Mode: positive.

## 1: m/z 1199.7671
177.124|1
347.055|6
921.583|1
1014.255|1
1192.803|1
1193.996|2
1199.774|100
Tentatively Antioxidant 1010, CC(C)(C)c1cc(CCC(=O)OCC(COC(=O)CCc2cc(C(C)(C)C)c(O)c(C(C)(C)C)c2)(COC(=O)CCc2cc(C(C)(C)C)c(O)c(C(C)(C)C)c2)COC(=O)CCc2cc(C(C)(C)C)c(O)c(C(C)(C)C)c2)cc(C(C)(C)C)c1O (C73H108O12, [M+Na]+). A better scan would help confirm this. (p = 0.59). Elutes at 3.4 min.
Chance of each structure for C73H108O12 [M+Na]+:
  Antioxidant 1010, CC(C)(C)c1cc(CCC(=O)OCC(COC(=O)CCc2cc(C(C)(C)C)c(O)c(C(C)(C)C)c2)(COC(=O)CCc2cc(C(C)(C)C)c(O)c(C(C)(C)C)c2)COC(=O)CCc2cc(C(C)(C)C)c(O)c(C(C)(C)C)c2)cc(C(C)(C)C)c1O, p=0.59
  something else, p=0.41
Peak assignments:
  1199.774: C73H108NaO12+ precursor
  177.124: C10H18NaO+

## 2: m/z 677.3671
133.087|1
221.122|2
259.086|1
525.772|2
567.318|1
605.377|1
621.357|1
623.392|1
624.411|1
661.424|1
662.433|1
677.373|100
Tentative composition C41H49N4O5+. A better scan would help confirm this. Elutes at 3.4 min.

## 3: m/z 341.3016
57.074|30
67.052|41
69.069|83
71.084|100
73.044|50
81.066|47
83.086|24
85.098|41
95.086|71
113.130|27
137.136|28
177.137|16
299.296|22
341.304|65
Tentatively the lipid MG 18:0 (C21H42O4, [M+H-H2O]+). A better scan would help confirm this. (p = 0.52). Elutes at 3.5 min.
Peak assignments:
  341.304: C21H41O3+ precursor
  299.296: C19H39O2+ (loss of C2H2O)
  95.086: C7H11+
  83.086: C6H11+
  71.084: C5H11+
  69.069: C5H9+

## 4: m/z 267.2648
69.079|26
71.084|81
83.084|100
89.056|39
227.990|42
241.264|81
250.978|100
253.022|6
Ion formula C18H35O+; adduct and structure open. A better scan would help confirm this. Some main peaks are unassigned, so the spectrum may be mixed. Elutes at 3.5 min.

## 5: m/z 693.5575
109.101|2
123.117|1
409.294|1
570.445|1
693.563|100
Ion C40H78NaO7+, likely [M+Na]+ of C40H78O7; structure open. A better scan would help confirm this. (p = 0.74). Elutes at 3.5 min.
Peak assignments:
  693.563: C40H78NaO7+ precursor
  409.294: C22H42NaO5+
  123.117: C9H15+
  109.101: C8H13+

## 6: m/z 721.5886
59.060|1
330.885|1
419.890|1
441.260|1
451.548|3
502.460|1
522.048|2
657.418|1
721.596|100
Tentative composition C51H77O2+. A better scan would help confirm this. Elutes at 3.6 min.

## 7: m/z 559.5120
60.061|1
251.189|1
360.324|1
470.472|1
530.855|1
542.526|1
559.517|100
Ion formula C34H68N2NaO2+; adduct and structure open. Another ion of the same compound would help confirm this. Elutes at 3.6 min.

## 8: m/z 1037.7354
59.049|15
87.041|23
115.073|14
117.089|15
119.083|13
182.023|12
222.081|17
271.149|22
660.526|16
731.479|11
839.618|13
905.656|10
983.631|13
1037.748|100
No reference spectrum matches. No confident formula. By mass alone: 59.049 C3H7O+. Elutes at 3.6 min.

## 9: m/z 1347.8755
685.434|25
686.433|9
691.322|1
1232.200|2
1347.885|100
Ion formula C84H126NaO8P2+; adduct and structure open. Another ion of the same compound would help confirm this. Elutes at 3.8 min.

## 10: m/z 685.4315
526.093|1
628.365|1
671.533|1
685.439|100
Ion formula C42H63NaO4P+; adduct and structure open. Another ion of the same compound would help confirm this. Elutes at 3.8 min.

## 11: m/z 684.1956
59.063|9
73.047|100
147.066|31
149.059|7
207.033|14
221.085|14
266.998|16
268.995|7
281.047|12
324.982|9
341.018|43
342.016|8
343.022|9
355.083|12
Reads as siloxane background ion. (p = 0.95). Elutes at 4.0 min.

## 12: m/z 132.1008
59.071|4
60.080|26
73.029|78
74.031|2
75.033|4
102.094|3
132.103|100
Ion C6H14NO2+, likely [M+H]+ of C6H13NO2; structure open. (p = 0.87). Elutes at 4.0 min.
Peak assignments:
  132.103: C6H14NO2+ precursor
  73.029: C3H5O2+ (loss of C3H9N)
  60.080: C3H10N+ (loss of C3H4O2)

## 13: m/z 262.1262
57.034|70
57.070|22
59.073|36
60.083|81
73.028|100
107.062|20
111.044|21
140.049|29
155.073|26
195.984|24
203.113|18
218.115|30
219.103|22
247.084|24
Tentative composition C11H20NO6+. A better scan would help confirm this. (p = 0.84). Elutes at 4.0 min.
Peak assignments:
  140.049: C10H6N+ (loss of CH14O6)
  111.044: C6H7O2+ (loss of C5H13NO4)
  73.028: C3H5O2+ (loss of C8H15NO4)
  57.070: C4H9+
  57.034: C3H5O+

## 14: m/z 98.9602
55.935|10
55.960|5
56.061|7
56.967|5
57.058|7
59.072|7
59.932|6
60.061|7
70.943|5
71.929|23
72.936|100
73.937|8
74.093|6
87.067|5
Reads as inorganic or metal-containing ion. (p = 0.80). Elutes at 4.1 min.

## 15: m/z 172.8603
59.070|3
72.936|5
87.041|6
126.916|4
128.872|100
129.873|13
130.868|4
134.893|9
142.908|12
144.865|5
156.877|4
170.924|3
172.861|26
Reads as inorganic or metal-containing ion. (p = 0.80). Elutes at 4.1 min.

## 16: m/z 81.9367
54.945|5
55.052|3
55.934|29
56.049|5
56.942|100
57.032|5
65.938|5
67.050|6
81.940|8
Reads as inorganic or metal-containing ion. (p = 0.80). Elutes at 4.5 min.

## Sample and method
Organism or sample type: Antarctic bacteria
MS platform: Agilent QTOF
Sample: treatment: sodium nitroprusside (SNP)
Title: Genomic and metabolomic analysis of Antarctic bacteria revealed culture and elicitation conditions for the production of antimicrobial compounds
Keywords: Metabolome, Antarctic, Bacteria
Accession: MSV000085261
